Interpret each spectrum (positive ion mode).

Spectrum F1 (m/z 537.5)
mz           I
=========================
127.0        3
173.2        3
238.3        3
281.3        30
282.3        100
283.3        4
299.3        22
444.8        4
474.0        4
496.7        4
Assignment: Tentatively N-[2-(hexadecanoylamino)ethyl]hexadecanamide, CCCCCCCCCCCCCCCC(=O)NCCNC(=O)CCCCCCCCCCCCCCC or a related isomer (C34H68N2O2, [M+H]+). Class: Fatty Acyls. Eluted at 1367 s.
Chance of each structure for C34H68N2O2 [M+H]+: 41% N-[2-(hexadecanoylamino)ethyl]hexadecanamide, CCCCCCCCCCCCCCCC(=O)NCCNC(=O)CCCCCCCCCCCCCCC; 59% not listed

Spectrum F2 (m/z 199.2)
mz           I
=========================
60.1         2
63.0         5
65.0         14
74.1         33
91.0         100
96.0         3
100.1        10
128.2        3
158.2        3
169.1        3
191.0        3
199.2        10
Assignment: Tentative composition C11H23N2O+. This spectrum alone may not be enough to confirm it. Eluted at 1365 s.

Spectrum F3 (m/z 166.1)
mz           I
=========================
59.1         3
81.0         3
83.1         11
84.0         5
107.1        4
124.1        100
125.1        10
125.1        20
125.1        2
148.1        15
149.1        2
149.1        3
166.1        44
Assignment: Likely formula C8H11N3O ([M+H]+, ion C8H12N3O+). Eluted at 1367 s.
Chance of each structure for C8H11N3O [M+H]+: 9% N-(2,5-dimethylpyrimidin-4-yl)acetamide, CC(=O)Nc1nc(C)ncc1C (in silico); 4% CC(=O)Nc1cnc(C)nc1C (in silico); 4% CC(=O)Nc1nc(C)cnc1C (in silico); 83% not listed

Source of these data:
Instrument: Q-Exactive plus
Sample metadata: run type: blank
Study: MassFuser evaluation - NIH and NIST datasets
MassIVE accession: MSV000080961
